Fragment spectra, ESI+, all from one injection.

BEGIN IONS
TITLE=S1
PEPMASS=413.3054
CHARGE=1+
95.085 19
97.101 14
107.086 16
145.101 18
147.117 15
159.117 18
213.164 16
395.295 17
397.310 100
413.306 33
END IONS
Ion C27H41O3+, likely [M+H-2H2O]+ of C27H44O5; structure open. Likely class: Steroids and steroid derivatives. Confidence 0.75. RT = 270 s.
Fragment ions: 95.085 = C7H11+; 97.101 = C7H13+; 107.086 = C8H11+; 145.101 = C11H13+; 147.117 = C11H15+; 159.117 = C12H15+; 213.164 = C16H21+; 395.295 = C27H39O2+ loss of H2O; 413.306 = C27H41O3+ (precursor)

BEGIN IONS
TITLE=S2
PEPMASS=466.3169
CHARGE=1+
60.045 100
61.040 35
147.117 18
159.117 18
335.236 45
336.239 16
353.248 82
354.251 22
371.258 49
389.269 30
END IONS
Ion formula probably C26H44NO6+. Likely class: Steroids and steroid derivatives. Confidence 0.86. RT = 257 s.
Fragment ions: 147.117 = C11H15+; 159.117 = C12H15+; 335.236 = C24H31O+; 353.248 = C24H33O2+; 371.258 = C24H35O3+ loss of C2H9NO3; 389.269 = C24H37O4+ loss of C2H7NO2

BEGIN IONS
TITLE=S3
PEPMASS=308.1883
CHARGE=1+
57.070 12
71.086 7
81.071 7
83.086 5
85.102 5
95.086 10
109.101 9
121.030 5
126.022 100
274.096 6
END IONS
Ion C14H30NO4S+, likely [M+H]+ of C14H29NO4S; structure open. Likely class: Fatty Acyls. Confidence 0.98. RT = 271 s.
Fragment ions: 57.070 = C4H9+; 71.086 = C5H11+; 81.071 = C6H9+; 83.086 = C6H11+; 85.102 = C6H13+; 95.086 = C7H11+; 109.101 = C8H13+; 126.022 = C2H8NO3S+
Possible structures for C14H29NO4S [M+H]+ (probability): Tau-C12:0, CCCCCCCCCCCC(=O)NCCS(=O)(=O)O 20%; none of these 80%

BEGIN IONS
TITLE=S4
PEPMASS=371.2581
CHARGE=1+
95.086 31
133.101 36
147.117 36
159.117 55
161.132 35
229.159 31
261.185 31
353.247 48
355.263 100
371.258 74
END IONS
Ion formula C24H35O3+; adduct and structure open. Likely class: Steroids and steroid derivatives. Confidence 1.00. RT = 245 s.
Fragment ions: 95.086 = C7H11+; 133.101 = C10H13+; 147.117 = C11H15+; 159.117 = C12H15+; 161.132 = C12H17+; 229.159 = C16H21O+; 261.185 = C17H25O2+; 353.247 = C24H33O2+ loss of H2O; 371.258 = C24H35O3+ (precursor)

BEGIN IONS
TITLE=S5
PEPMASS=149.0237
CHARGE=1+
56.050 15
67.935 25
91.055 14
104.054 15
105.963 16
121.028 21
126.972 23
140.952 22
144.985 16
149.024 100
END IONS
Ion formula probably C8H5O3+. May be an in-source fragment. RT = 268 s

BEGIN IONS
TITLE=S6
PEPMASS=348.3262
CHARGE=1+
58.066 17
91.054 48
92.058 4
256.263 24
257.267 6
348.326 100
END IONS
Ion C23H42NO+, likely [M]+ of C23H42NO; structure open. Likely class: Benzene and substituted derivatives. Confidence 0.87. RT = 265 s.
Fragment ions: 58.066 = C3H8N+; 91.054 = C7H7+; 256.263 = C16H34NO+ loss of C7H8; 348.326 = C23H42NO+ (precursor)
Possible structures for C23H42NO [M]+ (probability): CCCCCCCCCCCCC(O)C[N+](C)(C)Cc1ccccc1 (in silico) 16%; none of these 84%

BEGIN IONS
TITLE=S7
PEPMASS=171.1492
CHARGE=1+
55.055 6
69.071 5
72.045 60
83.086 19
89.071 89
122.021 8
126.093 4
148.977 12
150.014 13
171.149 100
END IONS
[M+H]+ of C9H18N2O; best candidate, uncertain: 3-Cyclohexyl-1,1-dimethylurea, CN(C)C(=O)NC1CCCCC1. Confidence 0.62. RT = 265 s.
Fragment ions: 55.055 = C4H7+; 69.071 = C5H9+; 72.045 = C3H6NO+ loss of C6H13N; 83.086 = C6H11+ loss of C3H8N2O; 89.071 = C3H9N2O+ loss of C6H10; 171.149 = C9H19N2O+ (precursor)
Possible structures for C9H18N2O [M+H]+ (probability): 3-Cyclohexyl-1,1-dimethylurea, CN(C)C(=O)NC1CCCCC1 62%; none of these 38%

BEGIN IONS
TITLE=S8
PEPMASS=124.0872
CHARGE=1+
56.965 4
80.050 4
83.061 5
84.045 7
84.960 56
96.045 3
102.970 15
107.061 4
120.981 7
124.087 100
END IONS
Ion formula probably C6H10N3+. This spectrum alone may not be enough to confirm it. RT = 253 s

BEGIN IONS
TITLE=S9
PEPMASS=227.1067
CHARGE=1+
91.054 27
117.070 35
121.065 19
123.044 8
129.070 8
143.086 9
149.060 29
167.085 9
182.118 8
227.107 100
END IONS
[M+H]+ of C15H14O2; best candidate, uncertain: Pinosylvin methyl ether, COc1cc(O)cc(C=Cc2ccccc2)c1. Likely class: Stilbenes. Confidence 0.65. RT = 270 s.
Fragment ions: 91.054 = C7H7+; 117.070 = C9H9+; 121.065 = C8H9O+; 123.044 = C7H7O2+; 129.070 = C10H9+ loss of C5H6O2; 143.086 = C11H11+ loss of C4H4O2; 149.060 = C9H9O2+ loss of C6H6; 167.085 = C13H11+ loss of C2H4O2; 227.107 = C15H15O2+ (precursor)
Possible structures for C15H14O2 [M+H]+ (probability): Pinosylvin methyl ether, COc1cc(O)cc(C=Cc2ccccc2)c1 65%; C=C1C(OC)=CC(=O)C1C=Cc1ccccc1 4%; 5-methoxy-2-[(E)-2-phenylethenyl]phenol, COc1ccc(C=Cc2ccccc2)c(O)c1 3%; none of these 28%

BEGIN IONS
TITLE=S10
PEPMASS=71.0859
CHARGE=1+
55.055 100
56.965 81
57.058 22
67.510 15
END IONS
Ion formula C5H11+; adduct and structure open. Much of the strong signal is not assigned to this ion. RT = 266 s

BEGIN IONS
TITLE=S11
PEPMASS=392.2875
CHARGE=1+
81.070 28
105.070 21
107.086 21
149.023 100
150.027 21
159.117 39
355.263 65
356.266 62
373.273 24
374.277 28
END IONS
Ion C24H39O4+, likely [M+H]+ of C24H38O4; structure open. Likely class: Steroids and steroid derivatives. The selected precursor is its M+1 isotope peak. Confidence 0.76. RT = 254 s

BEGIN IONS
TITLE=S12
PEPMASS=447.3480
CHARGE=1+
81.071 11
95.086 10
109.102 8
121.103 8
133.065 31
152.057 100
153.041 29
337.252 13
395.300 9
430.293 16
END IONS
Ion formula probably C28H47O4+. A better scan would help confirm this. Much of the strong signal is not assigned to this ion. RT = 272 s

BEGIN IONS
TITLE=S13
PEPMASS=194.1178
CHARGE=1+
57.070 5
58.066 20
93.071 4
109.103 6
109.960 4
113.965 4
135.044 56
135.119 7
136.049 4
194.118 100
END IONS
Ion C11H16NO2+, likely [M+H]+ of C11H15NO2; structure open. A better scan would help confirm this. Confidence 0.77. RT = 255 s.
Fragment ions: 57.070 = C4H9+; 58.066 = C3H8N+; 93.071 = C7H9+; 135.044 = C8H7O2+ loss of C3H9N; 194.118 = C11H16NO2+ (precursor)

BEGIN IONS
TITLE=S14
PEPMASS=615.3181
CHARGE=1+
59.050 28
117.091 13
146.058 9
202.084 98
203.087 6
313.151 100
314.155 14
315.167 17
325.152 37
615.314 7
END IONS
[M+Na]+ of C33H44N4O6; best candidate, uncertain: Urobilinogen, CCC1=C(C)C(Cc2[nH]c(Cc3[nH]c(CC4NC(=O)C(C)=C4CC)c(C)c3CCC(=O)O)c(CCC(=O)O)c2C)NC1=O. Likely class: Tetrapyrroles and derivatives. Confidence 0.55. RT = 271 s.
Fragment ions: 59.050 = C3H7O+; 117.091 = C6H13O2+; 146.058 = C7H9NNaO+; 202.084 = C10H13NNaO2+; 615.314 = C33H44N4NaO6+ (precursor)
Possible structures for C33H44N4O6 [M+Na]+ (probability): Urobilinogen, CCC1=C(C)C(Cc2[nH]c(Cc3[nH]c(CC4NC(=O)C(C)=C4CC)c(C)c3CCC(=O)O)c(CCC(=O)O)c2C)NC1=O 55%; CCC1=C(C)C(Cc2[nH]c(Cc3[nH]c(CC4NC(=O)C(CC)=C4C)c(C)c3CCC(=O)O)c(CCC(=O)O)c2C)NC1=O 16%; none of these 29%

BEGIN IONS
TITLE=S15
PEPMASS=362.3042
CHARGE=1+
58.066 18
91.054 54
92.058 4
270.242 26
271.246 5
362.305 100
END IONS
[M]+ of C23H40NO2; probably C[N+](C)(CCCCCCCCCCCCCC(=O)O)Cc1ccccc1 or a near isomer. Likely class: Benzene and substituted derivatives. Confidence 0.77. RT = 262 s.
Fragment ions: 58.066 = C3H8N+; 91.054 = C7H7+; 270.242 = C16H32NO2+ loss of C7H8; 362.305 = C23H40NO2+ (precursor)
Possible structures for C23H40NO2 [M]+ (probability): C[N+](C)(CCCCCCCCCCCCCC(=O)O)Cc1ccccc1 77%; none of these 23%

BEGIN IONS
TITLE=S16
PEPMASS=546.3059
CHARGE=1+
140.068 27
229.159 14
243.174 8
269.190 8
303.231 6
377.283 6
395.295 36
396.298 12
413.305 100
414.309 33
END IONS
Ion formula probably C27H48NO8S+. Confidence 0.77. RT = 262 s.
Fragment ions: 229.159 = C16H21O+; 243.174 = C17H23O+; 269.190 = C19H25O+; 303.231 = C20H31O2+; 413.305 = C24H45O3S+

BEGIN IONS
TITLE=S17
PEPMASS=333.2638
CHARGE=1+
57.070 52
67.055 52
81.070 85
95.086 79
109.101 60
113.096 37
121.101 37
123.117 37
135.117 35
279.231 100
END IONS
Ion C18H37O5+, likely [M+H]+ of C18H36O5; structure open. Likely class: Fatty Acyls. Confidence 0.97. RT = 269 s.
Fragment ions: 57.070 = C4H9+; 67.055 = C5H7+; 81.070 = C6H9+; 95.086 = C7H11+; 109.101 = C8H13+; 113.096 = C7H13O+; 121.101 = C9H13+; 123.117 = C9H15+; 135.117 = C10H15+; 279.231 = C18H31O2+ loss of 3 H2O
Possible structures for C18H36O5 [M+H]+ (probability): 9,11,12-trihydroxyoctadecanoic acid, CCCCCCC(O)C(O)CC(O)CCCCCCCC(=O)O 9%; 10,11,12-trihydroxyoctadecanoic acid, CCCCCCC(O)C(O)C(O)CCCCCCCCC(=O)O 6%; 9,10,12-trihydroxyoctadecanoic acid, CCCCCCC(O)CC(O)C(O)CCCCCCCC(=O)O 5%; none of these 80%

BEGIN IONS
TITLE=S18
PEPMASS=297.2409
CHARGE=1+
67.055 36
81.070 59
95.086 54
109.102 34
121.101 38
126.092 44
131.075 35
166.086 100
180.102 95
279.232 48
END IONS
Ion formula probably C18H33O3+. RT = 269 s

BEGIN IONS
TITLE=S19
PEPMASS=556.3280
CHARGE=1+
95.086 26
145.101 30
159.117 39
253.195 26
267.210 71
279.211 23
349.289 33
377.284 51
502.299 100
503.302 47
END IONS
Ion C29H50NO7S+, likely [M+H]+ of C29H49NO7S; structure open. Likely class: Steroids and steroid derivatives. Confidence 0.86. RT = 248 s.
Fragment ions: 95.086 = C7H11+; 145.101 = C11H13+; 159.117 = C12H15+; 253.195 = C19H25+; 267.210 = C20H27+; 279.211 = C21H27+; 349.289 = C26H37+; 377.284 = C27H37O+; 502.299 = C29H44NO4S+ loss of 3 H2O

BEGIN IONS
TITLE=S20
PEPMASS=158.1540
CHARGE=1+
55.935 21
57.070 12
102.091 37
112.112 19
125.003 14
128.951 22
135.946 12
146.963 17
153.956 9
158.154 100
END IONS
Ion C9H20NO+, likely [M+H]+ of C9H19NO; structure open. RT = 245 s

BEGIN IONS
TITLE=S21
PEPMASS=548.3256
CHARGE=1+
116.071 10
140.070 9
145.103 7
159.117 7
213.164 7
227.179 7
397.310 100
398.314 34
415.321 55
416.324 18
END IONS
Ion C27H50NO8S+, likely [M+NH4]+ of C27H46O8S; structure open. RT = 273 s

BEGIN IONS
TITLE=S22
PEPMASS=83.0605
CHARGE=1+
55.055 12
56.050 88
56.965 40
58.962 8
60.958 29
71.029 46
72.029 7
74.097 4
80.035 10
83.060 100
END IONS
Ion formula C4H7N2+; adduct and structure open. A better scan would help confirm this. RT = 272 s

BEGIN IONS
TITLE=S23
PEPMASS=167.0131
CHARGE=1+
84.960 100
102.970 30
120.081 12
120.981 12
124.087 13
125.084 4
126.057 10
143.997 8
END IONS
Reads as calcium adduct ion (CaC5H7N2O2+). Confidence 0.89. RT = 253 s

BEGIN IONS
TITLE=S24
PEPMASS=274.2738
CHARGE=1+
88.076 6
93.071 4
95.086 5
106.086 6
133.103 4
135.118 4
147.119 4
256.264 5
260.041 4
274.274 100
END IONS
Ion formula C16H36NO2+; adduct and structure open. RT = 272 s

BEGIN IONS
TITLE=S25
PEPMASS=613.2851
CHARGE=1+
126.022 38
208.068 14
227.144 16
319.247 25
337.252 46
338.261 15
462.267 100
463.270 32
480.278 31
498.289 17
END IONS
Tentatively 3-Sulfocholyltaurine, CC(CCC(=O)NCCS(=O)(=O)O)C1CCC2C3C(O)CC4CC(OS(=O)(=O)O)CCC4(C)C3CC(O)C12C or a related isomer (C26H45NO10S2, [M+NH4]+). Likely class: Steroids and steroid derivatives. Confidence 0.52. RT = 252 s.
Fragment ions: 126.022 = C2H8NO3S+; 227.144 = C16H19O+; 498.289 = C23H48NO6S2+
Possible structures for C26H45NO10S2 [M+NH4]+ (probability): 3-Sulfocholyltaurine, CC(CCC(=O)NCCS(=O)(=O)O)C1CCC2C3C(O)CC4CC(OS(=O)(=O)O)CCC4(C)C3CC(O)C12C 28%; CC(CCC(=O)NCCS(=O)(=O)O)C1CCC2C3C(OS(=O)(=O)O)CC4CC(O)CCC4(C)C3CC(O)C12C 14%; CC(CCC(=O)NCCS(=O)(=O)O)C1CCC2C3C(O)CC4CC(O)CCC4(C)C3CC(OS(=O)(=O)O)C12C (in silico) 3%; none of these 55%

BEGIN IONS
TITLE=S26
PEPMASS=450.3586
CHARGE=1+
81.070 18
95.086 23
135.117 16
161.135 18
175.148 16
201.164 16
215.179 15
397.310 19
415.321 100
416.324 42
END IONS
Ion C27H48NO4+, likely [M+NH4]+ of C27H44O4; structure open. Likely class: Steroids and steroid derivatives. Confidence 0.81. RT = 267 s.
Fragment ions: 81.070 = C6H9+; 95.086 = C7H11+; 135.117 = C10H15+; 175.148 = C13H19+; 201.164 = C15H21+; 215.179 = C16H23+; 397.310 = C27H41O2+ loss of 2 H2O + NH3; 415.321 = C27H43O3+ loss of H2O + NH3

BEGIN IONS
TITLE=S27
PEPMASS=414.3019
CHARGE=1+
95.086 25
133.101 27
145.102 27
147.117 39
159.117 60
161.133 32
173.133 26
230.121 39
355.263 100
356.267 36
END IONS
Tentatively Glycoursodeoxycholic acid, CC(CCC(=O)NCC(=O)O)C1CCC2C3C(O)CC4CC(O)CCC4(C)C3CCC12C or a related isomer (C26H43NO5, [M+H-2H2O]+). Likely class: Steroids and steroid derivatives. Confidence 0.68. RT = 250 s.
Fragment ions: 95.086 = C7H11+; 133.101 = C10H13+; 145.102 = C11H13+; 147.117 = C11H15+; 159.117 = C12H15+; 161.133 = C12H17+; 173.133 = C13H17+; 355.263 = C24H35O2+ loss of C2H5NO
Possible structures (probability): Glycoursodeoxycholic acid, CC(CCC(=O)NCC(=O)O)C1CCC2C3C(O)CC4CC(O)CCC4(C)C3CCC12C as [M+H-2H2O]+ 20%; Glycohyodeoxycholic acid, CC(CCC(=O)NCC(=O)O)C1CCC2C3CC(O)C4CC(O)CCC4(C)C3CCC12C as [M+H-2H2O]+ 8%; CC(CCC(=O)O)C1CCC2C3C(O)CC4CC(OC(=O)CN)CCC4(C)C3CCC12C as [M+H-2H2O]+ 7%; CC(CCC(=O)NCC(=O)O)C1CCC2C3CC=C4CC(O)CCC4(C)C3CCC12C as [M+H-H2O]+ 4%; none of these 61%

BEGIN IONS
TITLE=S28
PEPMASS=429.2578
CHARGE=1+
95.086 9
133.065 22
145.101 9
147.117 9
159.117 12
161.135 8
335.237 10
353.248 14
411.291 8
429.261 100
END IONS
Ion C24H38NaO5+, likely [M+Na]+ of C24H38O5; structure open. A better scan would help confirm this. Confidence 0.82. RT = 256 s.
Fragment ions: 95.086 = C7H11+; 133.065 = C9H9O+; 145.101 = C11H13+; 147.117 = C11H15+; 159.117 = C12H15+; 429.261 = C24H38NaO5+ (precursor)
Possible structures for C24H38O5 [M+Na]+ (probability): 3-Dehydrocholic acid, CC(CCC(=O)O)C1CCC2C3C(O)CC4CC(=O)CCC4(C)C3CC(O)C12C 21%; 3alpha,6beta,7beta-Trihydroxy-5beta-chol-22-en-24-oic Acid, CC(C=CC(=O)O)C1CCC2C3C(O)C(O)C4CC(O)CCC4(C)C3CCC12C 5%; none of these 74%

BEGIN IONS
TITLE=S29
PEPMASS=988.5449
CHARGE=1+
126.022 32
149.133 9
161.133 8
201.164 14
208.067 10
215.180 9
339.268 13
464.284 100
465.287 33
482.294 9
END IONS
Fragments with one fitting formula: 161.133 C12H17+, 149.133 C11H17+. RT = 251 s

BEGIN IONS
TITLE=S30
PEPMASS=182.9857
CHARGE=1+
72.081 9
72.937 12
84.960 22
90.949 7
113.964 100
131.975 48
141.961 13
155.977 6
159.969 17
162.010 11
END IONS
Reads as inorganic or metal-containing ion. Confidence 0.80. RT = 270 s

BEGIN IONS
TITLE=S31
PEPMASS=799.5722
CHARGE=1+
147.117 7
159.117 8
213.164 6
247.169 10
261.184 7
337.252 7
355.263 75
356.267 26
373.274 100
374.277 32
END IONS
Ion formula probably C48H79O9+. This ion alone may not settle the call. Confidence 0.87. RT = 261 s.
Fragment ions: 147.117 = C11H15+; 159.117 = C12H15+; 213.164 = C16H21+; 247.169 = C16H23O2+; 261.184 = C17H25O2+; 337.252 = C24H33O+; 355.263 = C24H35O2+; 373.274 = C24H37O3+

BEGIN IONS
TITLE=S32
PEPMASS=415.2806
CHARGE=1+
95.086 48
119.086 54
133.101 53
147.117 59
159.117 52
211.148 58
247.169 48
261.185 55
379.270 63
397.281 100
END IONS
Ion formula probably C26H39O4+. A better scan would help confirm this. Confidence 0.90. RT = 255 s.
Fragment ions: 95.086 = C7H11+; 119.086 = C9H11+; 133.101 = C10H13+; 147.117 = C11H15+; 159.117 = C12H15+; 211.148 = C16H19+; 247.169 = C16H23O2+; 261.185 = C17H25O2+
Possible structures for C26H38O4 [M+H]+ (probability): CC=C1C(=O)C2C(CCC3(C)C(C(C)CCC(=O)O)CCC23)C2(C)CCC(=O)CC12 15%; none of these 85%

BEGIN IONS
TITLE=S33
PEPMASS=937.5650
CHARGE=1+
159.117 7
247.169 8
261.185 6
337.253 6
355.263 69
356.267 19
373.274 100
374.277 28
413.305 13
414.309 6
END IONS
Fragments with one fitting formula: 159.117 C12H15+. RT = 261 s

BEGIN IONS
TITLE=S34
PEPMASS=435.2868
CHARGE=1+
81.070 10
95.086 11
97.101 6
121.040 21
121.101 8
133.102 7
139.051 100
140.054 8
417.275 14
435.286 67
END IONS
Ion C24H39N2O5+, likely [M+H]+ of C24H38N2O5; structure open. Confidence 0.89. RT = 264 s.
Fragment ions: 81.070 = C6H9+; 95.086 = C7H11+; 97.101 = C7H13+; 121.040 = C6H5N2O+; 121.101 = C9H13+; 133.102 = C10H13+; 139.051 = C6H7N2O2+; 417.275 = C24H37N2O4+ loss of H2O; 435.286 = C24H39N2O5+ (precursor)

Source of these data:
Organism or sample type: Mus musculus
Acquired on: Q-Exactive
Preparation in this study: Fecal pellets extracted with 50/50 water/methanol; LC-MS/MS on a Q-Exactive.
Extract: 50/50 water/methanol
Latitude and longitude as deposited: 32.84 N, 117.26 W
Dose: 8 weeks
Medium: high-fat diet
Setting: On counter
Cage: 4
Material: feces
Treatment: room air control
Genotype: LDLR knockout
Time: collection 10
Project: Mouse Fecal Metabolites
Keywords: Mouse, Fecal, Feces
MassIVE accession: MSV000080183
